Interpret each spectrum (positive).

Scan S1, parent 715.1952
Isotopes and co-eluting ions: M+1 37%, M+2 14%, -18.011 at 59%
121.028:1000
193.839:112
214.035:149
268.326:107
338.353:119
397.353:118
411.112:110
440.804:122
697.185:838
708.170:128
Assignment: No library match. Formula: undetermined. RT = 880 s Collision energy 25.

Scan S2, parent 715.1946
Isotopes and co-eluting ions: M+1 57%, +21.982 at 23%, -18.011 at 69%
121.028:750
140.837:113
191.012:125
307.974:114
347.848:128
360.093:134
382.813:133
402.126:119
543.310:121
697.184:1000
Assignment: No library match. Ranked ion formulas (unconfirmed): C33H35N2O16+, score 0.20. RT = 929 s Collision energy 25.

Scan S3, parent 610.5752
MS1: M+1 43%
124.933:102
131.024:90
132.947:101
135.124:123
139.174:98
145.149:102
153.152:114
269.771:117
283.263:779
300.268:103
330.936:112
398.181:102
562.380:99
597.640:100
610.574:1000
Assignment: Ion formula probably C38H76NO4+. RT = 952 s Collision energy 25.

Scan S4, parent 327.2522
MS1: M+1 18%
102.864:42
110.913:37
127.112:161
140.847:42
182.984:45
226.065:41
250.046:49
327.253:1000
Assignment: Ion formula probably C19H35O4+. RT = 999 s Collision energy 25.

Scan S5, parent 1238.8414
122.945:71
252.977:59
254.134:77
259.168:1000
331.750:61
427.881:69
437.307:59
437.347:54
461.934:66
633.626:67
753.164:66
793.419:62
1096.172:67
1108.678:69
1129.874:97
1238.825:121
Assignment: C63H113N11NaO12+; most likely C63H113N11O12 as [M+Na]+. No structure assigned. A better scan would help confirm this. Estimated probability 0.72. RT = 1021 s Collision energy 25.
Possible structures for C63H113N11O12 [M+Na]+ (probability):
- Alisporivir, CC=CCC(C)C(O)C1C(=O)NC(CC)C(=O)N(C)C(C)C(=O)N(CC)C(C(C)C)C(=O)NC(C(C)C)C(=O)N(C)C(CC(C)C)C(=O)NC(C)C(=O)NC(C)C(=O)N(C)C(CC(C)C)C(=O)N(C)C(CC(C)C)C(=O)N(C)C(C(C)C)C(=O)N1C: 23%
- CC=CCC(C)C(O)C1C(=O)NC(CC)C(=O)N(C)C(C)C(=O)N(C)C(CC(C)C)C(=O)NC(C(C)C)C(=O)N(C)C(CC(C)C)C(=O)NC(C)C(=O)NC(C)C(=O)N(C)C(CC(C)C)C(=O)N(C)C(CC(C)C)C(=O)N(C)C(C(C)C)C(=O)N1C: 6%
- CC=CCC(C)C(O)C1C(=O)NC(CC)C(=O)N(C)CC(=O)N(C)C(CC(C)C)C(=O)NC(C(C)C)C(=O)N(C)C(CC(C)C)C(=O)NC(C)C(=O)N(C)C(C)C(=O)N(C)C(CC(C)C)C(=O)N(C)C(CC(C)C)C(=O)N(C)C(C(C)C)C(=O)N1C: 3%
- not listed: 68%
Fragment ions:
- m/z 1238.825 C63H113N11NaO12+ precursor
- m/z 259.168 C17H23O2+
- m/z 254.134 C8H20N3O6+

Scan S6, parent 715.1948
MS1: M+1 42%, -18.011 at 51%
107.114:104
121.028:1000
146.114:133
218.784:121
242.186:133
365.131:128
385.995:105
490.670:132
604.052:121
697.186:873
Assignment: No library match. Ranked ion formulas (unconfirmed): C33H35N2O16+, score 0.15. RT = 913 s Collision energy 25.

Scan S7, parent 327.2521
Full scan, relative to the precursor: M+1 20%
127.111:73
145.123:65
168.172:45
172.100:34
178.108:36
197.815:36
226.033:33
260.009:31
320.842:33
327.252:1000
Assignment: Ion formula probably C19H35O4+. RT = 911 s Collision energy 25.

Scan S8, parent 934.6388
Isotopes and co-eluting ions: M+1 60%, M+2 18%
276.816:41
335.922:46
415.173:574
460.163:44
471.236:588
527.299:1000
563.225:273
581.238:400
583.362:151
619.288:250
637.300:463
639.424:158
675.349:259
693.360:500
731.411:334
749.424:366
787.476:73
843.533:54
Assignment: [M+NH4]+ of C56H84O10; best candidate, uncertain: CC(C)(C)c1cc(CCC(=O)OCC(CO)(COC(=O)CCc2cc(C(C)(C)C)c(O)c(C(C)(C)C)c2)COC(=O)CCc2cc(C(C)(C)C)c(O)c(C(C)(C)C)c2)cc(C(C)(C)C)c1O. Estimated probability 0.66. RT = 892 s Collision energy 25.
Possible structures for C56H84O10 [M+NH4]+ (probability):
- CC(C)(C)c1cc(CCC(=O)OCC(CO)(COC(=O)CCc2cc(C(C)(C)C)c(O)c(C(C)(C)C)c2)COC(=O)CCc2cc(C(C)(C)C)c(O)c(C(C)(C)C)c2)cc(C(C)(C)C)c1O: 66%
- not listed: 34%
Fragment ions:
- m/z 749.424 C44H61O10+
- m/z 693.360 C40H53O10+
- m/z 639.424 C42H57NO4+•
- m/z 583.362 C38H49NO4+•
- m/z 527.299 C31H43O7+
- m/z 471.236 C27H35O7+
- m/z 415.173 C23H27O7+

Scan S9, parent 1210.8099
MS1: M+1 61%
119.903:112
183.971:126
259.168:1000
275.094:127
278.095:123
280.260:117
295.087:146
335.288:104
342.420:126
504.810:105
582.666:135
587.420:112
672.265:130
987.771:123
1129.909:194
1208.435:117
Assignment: Ion formula probably C61H109N11NaO12+. A better scan would help confirm this. Estimated probability 0.71. RT = 1020 s Collision energy 25.
Possible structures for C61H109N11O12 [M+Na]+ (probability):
- Cyclosporin E, CC=CCC(C)C(O)C1C(=O)NC(CC)C(=O)N(C)CC(=O)N(C)C(CC(C)C)C(=O)NC(C(C)C)C(=O)N(C)C(CC(C)C)C(=O)NC(C)C(=O)NC(C)C(=O)N(C)C(CC(C)C)C(=O)N(C)C(CC(C)C)C(=O)NC(C(C)C)C(=O)N1C: 6%
- Cyclosporin B, CC=CCC(C)C(O)C1C(=O)NC(C)C(=O)N(C)CC(=O)N(C)C(CC(C)C)C(=O)NC(C(C)C)C(=O)N(C)C(CC(C)C)C(=O)NC(C)C(=O)NC(C)C(=O)N(C)C(CC(C)C)C(=O)N(C)C(CC(C)C)C(=O)N(C)C(C(C)C)C(=O)N1C: 6%
- cyclosporin A metabolite M21, CC=CCC(C)C(O)C1C(=O)NC(CC)C(=O)N(C)CC(=O)NC(CC(C)C)C(=O)NC(C(C)C)C(=O)N(C)C(CC(C)C)C(=O)NC(C)C(=O)NC(C)C(=O)N(C)C(CC(C)C)C(=O)N(C)C(CC(C)C)C(=O)N(C)C(C(C)C)C(=O)N1C: 4%
- CC=CCC(C)C(O)C1C(=O)NC(CC)C(=O)N(C)CC(=O)N(C)C(C(C)C)C(=O)NC(C(C)C)C(=O)N(C)C(CC(C)C)C(=O)NC(C)C(=O)NC(C)C(=O)N(C)C(CC(C)C)C(=O)N(C)C(CC(C)C)C(=O)N(C)C(C(C)C)C(=O)N1C: 3%
- not listed: 81%
Fragment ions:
- m/z 335.288 C16H36N6Na+
- m/z 280.260 C16H35NNaO+
- m/z 259.168 C17H23O2+
- m/z 183.971 C2H2NO9+

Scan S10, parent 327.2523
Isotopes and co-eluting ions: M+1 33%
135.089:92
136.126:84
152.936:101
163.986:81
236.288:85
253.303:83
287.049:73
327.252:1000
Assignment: Ion formula probably C19H35O4+. A better scan would help confirm this. RT = 936 s Collision energy 25.

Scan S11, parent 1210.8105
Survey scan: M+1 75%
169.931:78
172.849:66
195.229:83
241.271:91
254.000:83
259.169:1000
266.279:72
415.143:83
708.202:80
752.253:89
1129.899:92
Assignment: Ion formula probably C61H109N11NaO12+. A better scan would help confirm this. Estimated probability 0.70. RT = 1024 s Collision energy 25.
Possible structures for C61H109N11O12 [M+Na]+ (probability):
- Cyclosporin B, CC=CCC(C)C(O)C1C(=O)NC(C)C(=O)N(C)CC(=O)N(C)C(CC(C)C)C(=O)NC(C(C)C)C(=O)N(C)C(CC(C)C)C(=O)NC(C)C(=O)NC(C)C(=O)N(C)C(CC(C)C)C(=O)N(C)C(CC(C)C)C(=O)N(C)C(C(C)C)C(=O)N1C: 14%
- Cyclosporin E, CC=CCC(C)C(O)C1C(=O)NC(CC)C(=O)N(C)CC(=O)N(C)C(CC(C)C)C(=O)NC(C(C)C)C(=O)N(C)C(CC(C)C)C(=O)NC(C)C(=O)NC(C)C(=O)N(C)C(CC(C)C)C(=O)N(C)C(CC(C)C)C(=O)NC(C(C)C)C(=O)N1C: 5%
- cyclosporin A metabolite M21, CC=CCC(C)C(O)C1C(=O)NC(CC)C(=O)N(C)CC(=O)NC(CC(C)C)C(=O)NC(C(C)C)C(=O)N(C)C(CC(C)C)C(=O)NC(C)C(=O)NC(C)C(=O)N(C)C(CC(C)C)C(=O)N(C)C(CC(C)C)C(=O)N(C)C(C(C)C)C(=O)N1C: 3%
- not listed: 78%
Fragment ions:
- m/z 259.169 C17H23O2+

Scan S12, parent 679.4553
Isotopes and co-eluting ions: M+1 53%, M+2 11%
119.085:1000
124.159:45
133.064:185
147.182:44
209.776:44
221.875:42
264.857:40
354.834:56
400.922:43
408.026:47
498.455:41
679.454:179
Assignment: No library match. Ranked ion formulas (unconfirmed): C42H63O7+, score 0.33. RT = 945 s Collision energy 25.

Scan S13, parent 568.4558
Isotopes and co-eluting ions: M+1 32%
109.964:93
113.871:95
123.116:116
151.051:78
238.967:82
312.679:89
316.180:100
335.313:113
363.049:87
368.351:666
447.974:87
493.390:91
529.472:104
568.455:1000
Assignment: Ion formula probably C33H62NO6+. A better scan would help confirm this. RT = 904 s Collision energy 25.

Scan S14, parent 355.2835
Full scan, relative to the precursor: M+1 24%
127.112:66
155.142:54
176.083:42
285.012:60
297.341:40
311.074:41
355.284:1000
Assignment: Ion formula probably C21H39O4+. A better scan would help confirm this. RT = 1010 s Collision energy 25.

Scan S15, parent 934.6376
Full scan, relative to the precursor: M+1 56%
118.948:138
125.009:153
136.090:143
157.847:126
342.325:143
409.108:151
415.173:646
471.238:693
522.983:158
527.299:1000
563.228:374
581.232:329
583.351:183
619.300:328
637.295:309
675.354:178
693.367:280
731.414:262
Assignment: Ion formula probably C56H88NO10+. A better scan would help confirm this. RT = 884 s Collision energy 25.

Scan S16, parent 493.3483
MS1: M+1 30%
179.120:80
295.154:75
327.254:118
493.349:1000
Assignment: Ion formula probably C27H50NaO6+. A better scan would help confirm this. RT = 921 s Collision energy 25.

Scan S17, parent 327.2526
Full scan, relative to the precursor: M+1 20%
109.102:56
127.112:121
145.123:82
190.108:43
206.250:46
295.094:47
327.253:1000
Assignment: Ion formula probably C19H35O4+. A better scan would help confirm this. RT = 1007 s Collision energy 25.

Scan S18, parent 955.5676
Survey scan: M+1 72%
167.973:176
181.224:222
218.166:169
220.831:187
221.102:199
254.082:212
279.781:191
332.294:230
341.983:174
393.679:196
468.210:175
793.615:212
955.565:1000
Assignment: Ion formula probably C56H84KO10+. Another ion of the same compound would help confirm this. RT = 901 s Collision energy 25.

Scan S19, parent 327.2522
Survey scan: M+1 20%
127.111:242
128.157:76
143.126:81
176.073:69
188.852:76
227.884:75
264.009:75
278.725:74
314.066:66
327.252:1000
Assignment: Ion formula probably C19H35O4+. RT = 933 s Collision energy 25.

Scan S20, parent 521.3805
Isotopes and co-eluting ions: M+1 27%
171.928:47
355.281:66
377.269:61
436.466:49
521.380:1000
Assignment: Ion formula probably C29H54NaO6+. RT = 1006 s Collision energy 25.

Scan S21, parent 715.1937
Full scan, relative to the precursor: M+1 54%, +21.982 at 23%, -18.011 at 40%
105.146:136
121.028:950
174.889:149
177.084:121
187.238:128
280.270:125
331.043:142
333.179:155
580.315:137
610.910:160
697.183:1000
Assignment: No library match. Ranked ion formulas (unconfirmed): C28H40KN2O17+, score 0.56. If right, neutral C28H40N2O17, [M+K]+. If C28H40KN2O17+: peaks explained: 697.183 C28H38KN2O16+, 333.179 C18H25N2O4+, 331.043 C16H11O8+, 121.028 C7H5O2+. RT = 925 s Collision energy 25.

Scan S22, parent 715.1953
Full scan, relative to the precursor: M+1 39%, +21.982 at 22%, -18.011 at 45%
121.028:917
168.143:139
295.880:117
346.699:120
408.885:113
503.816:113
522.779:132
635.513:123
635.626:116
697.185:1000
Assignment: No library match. Ranked ion formulas (unconfirmed): C33H35N2O16+, score 0.38. RT = 943 s Collision energy 25.

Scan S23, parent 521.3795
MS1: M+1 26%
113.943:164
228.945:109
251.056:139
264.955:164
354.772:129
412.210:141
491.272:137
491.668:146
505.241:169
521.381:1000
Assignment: Ion formula probably C29H54NaO6+. A better scan would help confirm this. Much of the strong signal is not assigned to this ion. RT = 1012 s Collision energy 25.

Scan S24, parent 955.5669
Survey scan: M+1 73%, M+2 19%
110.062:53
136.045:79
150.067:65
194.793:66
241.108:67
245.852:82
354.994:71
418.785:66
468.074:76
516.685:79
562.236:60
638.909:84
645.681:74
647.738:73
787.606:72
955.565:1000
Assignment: Ion formula probably C56H84KO10+. Another ion of the same compound would help confirm this. RT = 897 s Collision energy 25.

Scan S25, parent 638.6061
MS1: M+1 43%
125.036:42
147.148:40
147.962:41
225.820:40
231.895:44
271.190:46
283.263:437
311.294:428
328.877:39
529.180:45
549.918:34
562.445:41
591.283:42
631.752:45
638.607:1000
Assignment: Ion formula probably C40H80NO4+. A better scan would help confirm this. RT = 1014 s Collision energy 25.

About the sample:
Species: Hevea pauciflora
Instrument: Thermo LTQ XL
Material: latex
Method: positive mode, reversed phase C18
Run details: sample source: Latex; species: H. pauciflora; chromatography: Reversed phase; CERI L-column3 C18 Metal-Free column (100 x 2mm, 2µm)
Title: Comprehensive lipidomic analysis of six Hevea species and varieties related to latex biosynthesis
